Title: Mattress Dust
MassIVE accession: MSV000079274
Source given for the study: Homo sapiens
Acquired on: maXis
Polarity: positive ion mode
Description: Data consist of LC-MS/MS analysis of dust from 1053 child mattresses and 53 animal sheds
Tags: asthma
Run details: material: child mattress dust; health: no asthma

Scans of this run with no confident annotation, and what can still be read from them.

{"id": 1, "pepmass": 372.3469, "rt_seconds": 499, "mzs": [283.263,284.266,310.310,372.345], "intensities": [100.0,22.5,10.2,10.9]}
Likely formula C22H45NO3 ([M+H]+, ion C22H46NO3+). Confidence 0.82.
Peaks:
  372.345: C22H46NO3+ (precursor)
  310.310: C20H40NO+ (loss of C2H6O2)
  283.263: C18H35O2+ (loss of C4H11NO)
Chance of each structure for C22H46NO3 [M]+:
  2-hexadecanoyloxyethyl-(2-hydroxyethyl)-dimethylazanium, CCCCCCCCCCCCCCCC(=O)OCC[N+](C)(C)CCO 0.11
  something else 0.89

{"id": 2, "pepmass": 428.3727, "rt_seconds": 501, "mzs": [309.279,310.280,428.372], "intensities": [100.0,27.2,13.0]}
Tentatively CCCCCCCCC=CCCCCCCCC(=O)OCC[N+](C)(CCO)CCO or a related isomer (C25H50NO4, [M]+). Confidence 0.59.
Peaks:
  428.372: C25H50NO4+ (precursor)
  309.279: C20H37O2+ (loss of C5H13NO2)
Chance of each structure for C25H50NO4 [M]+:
  CCCCCCCCC=CCCCCCCCC(=O)OCC[N+](C)(CCO)CCO 0.59
  something else 0.41

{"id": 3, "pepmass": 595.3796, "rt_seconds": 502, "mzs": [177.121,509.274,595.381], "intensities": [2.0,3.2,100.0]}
Tentative composition C33H55O9+. This scan alone may not settle the call. Confidence 0.82.
Peaks:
  595.381: C33H55O9+ (precursor)
  509.274: C27H41O9+ (loss of C6H14)

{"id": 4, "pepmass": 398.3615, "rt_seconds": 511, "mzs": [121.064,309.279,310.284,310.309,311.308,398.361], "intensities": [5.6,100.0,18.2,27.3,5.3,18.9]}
Tentatively CCCCCCCCC=CCCCCCCCC(=O)OCC[N+](C)(C)CCO or a related isomer (C24H48NO3, [M]+). Likely class: Fatty Acyls. Confidence 0.56.
Peaks:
  398.361: C24H48NO3+ (precursor)
  310.309: C20H40NO+ (loss of C4H8O2)
  309.279: C20H37O2+ (loss of C4H11NO)
  121.064: C8H9O+
Chance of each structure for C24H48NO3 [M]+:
  CCCCCCCCC=CCCCCCCCC(=O)OCC[N+](C)(C)CCO 0.56
  something else 0.44

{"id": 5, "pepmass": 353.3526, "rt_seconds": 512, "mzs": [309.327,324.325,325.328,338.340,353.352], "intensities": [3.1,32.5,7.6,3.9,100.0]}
Likely formula C22H44N2O ([M+H]+, ion C22H45N2O+). Confidence 0.78.
Peaks:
  353.352: C22H45N2O+ (precursor)
  324.325: C21H42NO+ (loss of CH3N)
  309.327: C20H41N2+ (loss of C2H4O)
Chance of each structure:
  2-(2-heptadecyl-4,5-dihydroimidazol-1-yl)ethanol, CCCCCCCCCCCCCCCCCC1=NCCN1CCO as [M+H]+ 0.43
  CCCCCCCCCCCCCCCC1=NCC[N+]1(CC)CCO as [M]+ 0.04
  something else 0.53

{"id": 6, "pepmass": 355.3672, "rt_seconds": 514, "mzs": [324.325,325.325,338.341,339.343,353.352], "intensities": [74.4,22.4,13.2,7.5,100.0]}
Likely formula C22H46N2O ([M+H]+, ion C22H47N2O+).

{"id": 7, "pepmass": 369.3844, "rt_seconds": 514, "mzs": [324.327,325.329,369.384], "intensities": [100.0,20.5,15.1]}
[M+H]+ of C23H48N2O; probably Stearamidopropyl dimethylamine, CCCCCCCCCCCCCCCCCC(=O)NCCCN(C)C or a near isomer. Likely class: Fatty Acyls. Confidence 0.80.
Peaks:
  369.384: C23H49N2O+ (precursor)
  324.327: C21H42NO+ (loss of C2H7N)
Chance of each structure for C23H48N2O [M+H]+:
  Stearamidopropyl dimethylamine, CCCCCCCCCCCCCCCCCC(=O)NCCCN(C)C 0.80
  something else 0.20

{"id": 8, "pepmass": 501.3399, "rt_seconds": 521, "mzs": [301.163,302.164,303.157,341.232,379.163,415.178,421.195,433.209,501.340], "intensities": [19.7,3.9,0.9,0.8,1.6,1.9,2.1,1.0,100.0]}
Likely formula C25H50O8 ([M+Na]+, ion C25H50NaO8+). Confidence 0.72.
Peaks:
  501.340: C25H50NaO8+ (precursor)
  341.232: C17H34NaO5+ (loss of C8H16O3)
  301.163: C13H26NaO6+
Chance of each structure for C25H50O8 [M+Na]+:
  CCCCCCCCCCCC(=O)OCCOCCOCCOCCOCCOCCOC 0.27
  something else 0.73

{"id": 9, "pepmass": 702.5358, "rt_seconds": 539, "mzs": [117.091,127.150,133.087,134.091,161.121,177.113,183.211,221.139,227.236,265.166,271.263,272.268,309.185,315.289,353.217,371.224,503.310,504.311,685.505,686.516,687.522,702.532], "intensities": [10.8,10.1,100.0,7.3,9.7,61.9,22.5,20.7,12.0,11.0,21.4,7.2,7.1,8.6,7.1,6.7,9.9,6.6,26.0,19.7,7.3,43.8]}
Likely formula C35H72O12 ([M+NH4]+, ion C35H76NO12+). Likely class: Organooxygen compounds. Confidence 0.80.
Peaks:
  702.532: C35H76NO12+ (precursor)
  685.505: C35H73O12+ (loss of NH3)
  503.310: C22H47O12+ (loss of C13H29N)
  353.217: C16H33O8+
  315.289: C19H39O3+
  309.185: C21H25O2+
  271.263: C17H35O2+
  265.166: C12H25O6+
  227.236: C15H31O+
  221.139: C10H21O5+
  183.211: C13H27+
  127.150: C9H19+
  117.091: C6H13O2+
Chance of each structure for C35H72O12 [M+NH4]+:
  CCCCCCCCCCCCCOCCOCCOCCOCCOCCOCCOCCOCCOCCOCCOCCO 0.32
  CC(C)CCCCCCCCCCOCCOCCOCCOCCOCCOCCOCCOCCOCCOCCOCCO 0.04
  something else 0.64

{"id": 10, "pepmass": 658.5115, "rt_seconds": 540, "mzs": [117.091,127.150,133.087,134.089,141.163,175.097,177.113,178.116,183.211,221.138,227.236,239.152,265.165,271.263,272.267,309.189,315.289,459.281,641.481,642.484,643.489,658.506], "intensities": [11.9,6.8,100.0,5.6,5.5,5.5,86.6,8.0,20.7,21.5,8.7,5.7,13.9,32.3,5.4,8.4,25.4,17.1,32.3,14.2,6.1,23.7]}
Tentatively C13-Alcohol-10-ethoxylate, CCCCCCCCCCCCCOCCOCCOCCOCCOCCOCCOCCOCCOCCOCCO or a related isomer (C33H68O11, [M+NH4]+). Likely class: Organooxygen compounds. Confidence 0.52.
Peaks:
  658.506: C33H72NO11+ (precursor)
  641.481: C33H69O11+ (loss of NH3)
  459.281: C20H43O11+ (loss of C13H29N)
  315.289: C19H39O3+
  309.189: C14H29O7+
  271.263: C17H35O2+
  265.165: C12H25O6+
  227.236: C15H31O+
  221.138: C10H21O5+
  183.211: C13H27+
  175.097: C8H15O4+
  141.163: C10H21+
  127.150: C9H19+
  117.091: C6H13O2+
Chance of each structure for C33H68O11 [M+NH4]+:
  C13-Alcohol-10-ethoxylate, CCCCCCCCCCCCCOCCOCCOCCOCCOCCOCCOCCOCCOCCOCCO 0.41
  CC(C)CCCCCCCCCCOCCOCCOCCOCCOCCOCCOCCOCCOCCOCCO 0.04
  something else 0.55

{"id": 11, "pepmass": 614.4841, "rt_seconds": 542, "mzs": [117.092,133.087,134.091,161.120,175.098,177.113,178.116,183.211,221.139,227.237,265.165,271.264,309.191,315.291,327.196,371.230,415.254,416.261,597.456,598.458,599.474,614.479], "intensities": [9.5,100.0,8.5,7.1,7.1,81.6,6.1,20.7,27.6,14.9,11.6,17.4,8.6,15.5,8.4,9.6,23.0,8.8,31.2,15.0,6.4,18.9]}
Tentatively CCCCCCCCCCCCCOCCOCCOCCOCCOCCOCCOCCOCCOCCO or a related isomer (C31H64O10, [M+NH4]+). Likely class: Organooxygen compounds. Confidence 0.51.
Peaks:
  614.479: C31H68NO10+ (precursor)
  597.456: C31H65O10+ (loss of NH3)
  415.254: C18H39O10+ (loss of C13H29N)
  371.230: C16H35O9+
  315.291: C19H39O3+
  309.191: C14H29O7+
  271.264: C17H35O2+
  265.165: C12H25O6+
  227.237: C15H31O+
  221.139: C10H21O5+
  183.211: C13H27+
  175.098: C8H15O4+
  117.092: C6H13O2+
Chance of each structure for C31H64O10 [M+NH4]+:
  CCCCCCCCCCCCCOCCOCCOCCOCCOCCOCCOCCOCCOCCO 0.37
  CC(C)CCCCCCCCCCOCCOCCOCCOCCOCCOCCOCCOCCOCCO 0.06
  CCCCCCCCCCC(C)COCCOCCOCCOCCOCCOCCOCCOCCOCCO 0.04
  something else 0.53

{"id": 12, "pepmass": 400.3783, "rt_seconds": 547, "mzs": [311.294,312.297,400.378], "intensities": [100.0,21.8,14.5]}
Tentatively 2-hydroxyethyl-dimethyl-(2-octadecanoyloxyethyl)azanium, CCCCCCCCCCCCCCCCCC(=O)OCC[N+](C)(C)CCO or a related isomer (C24H50NO3, [M]+). Confidence 0.59.
Peaks:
  400.378: C24H50NO3+ (precursor)
  311.294: C20H39O2+ (loss of C4H11NO)
Chance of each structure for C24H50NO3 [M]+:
  2-hydroxyethyl-dimethyl-(2-octadecanoyloxyethyl)azanium, CCCCCCCCCCCCCCCCCC(=O)OCC[N+](C)(C)CCO 0.59
  something else 0.41

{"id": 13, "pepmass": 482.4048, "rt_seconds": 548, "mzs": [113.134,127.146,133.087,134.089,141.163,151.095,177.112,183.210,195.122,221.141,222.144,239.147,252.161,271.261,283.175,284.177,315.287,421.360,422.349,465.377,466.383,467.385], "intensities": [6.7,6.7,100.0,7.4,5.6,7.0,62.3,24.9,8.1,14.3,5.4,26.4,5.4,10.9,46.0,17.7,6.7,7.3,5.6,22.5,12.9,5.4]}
Likely formula C25H52O7 ([M+NH4]+, ion C25H56NO7+). Confidence 0.85.
Peaks:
  465.377: C25H53O7+ (loss of NH3)
  422.349: C22H48NO6+ (loss of C3H8O)
  283.175: C12H27O7+ (loss of C13H29N)
  239.147: C10H23O6+
  195.122: C8H19O5+
  183.210: C13H27+
  151.095: C6H15O4+
  141.163: C10H21+
  127.146: C9H19+
Chance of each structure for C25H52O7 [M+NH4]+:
  CCCCCCCCCCCCCOCCOCCOCCOCCOCCOCCO 0.24
  CCCCCCCCCCCC(C)OCCOCCOCCOCCOCCOCCO (in silico) 0.08
  something else 0.68

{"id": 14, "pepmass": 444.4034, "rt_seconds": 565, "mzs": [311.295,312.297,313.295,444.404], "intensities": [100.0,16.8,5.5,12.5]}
Tentative composition C26H54NO4+. Confidence 0.68.
Peaks:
  444.404: C26H54NO4+ (precursor)
  311.295: C20H39O2+ (loss of C6H15NO2)
Chance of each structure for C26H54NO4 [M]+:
  CCCCCCCCCCCCCCCCCC(=O)OCC[N+](C)(C)CCOCCO (in silico) 0.11
  something else 0.89

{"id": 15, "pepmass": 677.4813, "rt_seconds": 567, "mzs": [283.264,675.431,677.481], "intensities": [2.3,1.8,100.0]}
Tentatively CCCCCCCCCCCCCCOCCOCCOCCOCCOCCOCCOCCOCCOCCOCCO or a related isomer (C34H70O11, [M+Na]+). Likely class: Organooxygen compounds. Another ion of the same compound would help confirm this. Confidence 0.51.
Peaks:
  677.481: C34H70NaO11+ (precursor)
  283.264: C18H35O2+

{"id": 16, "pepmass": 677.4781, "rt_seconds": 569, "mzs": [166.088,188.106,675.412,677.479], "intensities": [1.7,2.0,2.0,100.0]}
The ion is C34H70NaO11+. Another ion of the same compound would help confirm this.

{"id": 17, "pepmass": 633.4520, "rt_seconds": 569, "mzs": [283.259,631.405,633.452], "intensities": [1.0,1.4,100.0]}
Tentative composition C32H66NaO10+. Another ion of the same compound would help confirm this.

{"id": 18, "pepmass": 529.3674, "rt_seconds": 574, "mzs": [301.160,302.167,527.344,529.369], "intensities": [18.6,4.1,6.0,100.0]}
Tentative composition C29H53O8+. This scan alone may not settle the call.

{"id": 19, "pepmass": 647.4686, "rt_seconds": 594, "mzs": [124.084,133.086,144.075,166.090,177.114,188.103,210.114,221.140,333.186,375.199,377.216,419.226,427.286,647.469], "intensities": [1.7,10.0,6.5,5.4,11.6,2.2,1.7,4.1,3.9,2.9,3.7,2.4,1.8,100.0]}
Likely formula C33H68O10 ([M+Na]+, ion C33H68NaO10+).

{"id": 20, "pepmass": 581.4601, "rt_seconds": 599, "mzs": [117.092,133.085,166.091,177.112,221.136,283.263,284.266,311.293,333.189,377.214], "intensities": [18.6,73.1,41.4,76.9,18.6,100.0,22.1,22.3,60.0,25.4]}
Tentative composition C31H65O9+. Confidence 0.69.
Peaks:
  311.293: C20H39O2+
  283.263: C18H35O2+
  117.092: C6H13O2+
Chance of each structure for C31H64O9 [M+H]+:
  CCCCCCCCCCCCCCCOCCOCCOCCOCCOCCOCCOCCOCCO 0.49
  something else 0.51

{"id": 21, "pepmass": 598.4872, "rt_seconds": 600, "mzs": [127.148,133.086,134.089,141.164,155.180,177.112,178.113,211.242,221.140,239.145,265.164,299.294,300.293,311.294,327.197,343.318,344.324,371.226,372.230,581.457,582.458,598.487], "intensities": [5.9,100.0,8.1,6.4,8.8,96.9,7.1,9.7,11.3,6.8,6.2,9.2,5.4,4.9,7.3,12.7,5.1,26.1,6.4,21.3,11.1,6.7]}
Tentatively CCCCCCCCCCCCCCCOCCOCCOCCOCCOCCOCCOCCOCCO or a related isomer (C31H64O9, [M+NH4]+). Likely class: Organooxygen compounds. Confidence 0.51.
Peaks:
  598.487: C31H68NO9+ (precursor)
  582.458: C30H64NO9+ (loss of CH4)
  581.457: C31H65O9+ (loss of NH3)
  371.226: C16H35O9+
  311.294: C20H39O2+
  300.293: C18H38NO2+
  299.294: C19H39O2+
  265.164: C12H25O6+
  239.145: C17H19O+
  211.242: C15H31+
  155.180: C11H23+
  141.164: C10H21+
  127.148: C9H19+
Chance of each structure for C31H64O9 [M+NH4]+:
  CCCCCCCCCCCCCCCOCCOCCOCCOCCOCCOCCOCCOCCO 0.41
  something else 0.59

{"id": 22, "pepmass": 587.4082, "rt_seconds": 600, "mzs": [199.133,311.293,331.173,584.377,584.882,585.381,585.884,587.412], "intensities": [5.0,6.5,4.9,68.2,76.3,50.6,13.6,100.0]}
Tentative composition C30H60NaO9+. Another ion of the same compound would help confirm this. Some main peaks are unassigned, so the spectrum may be mixed.
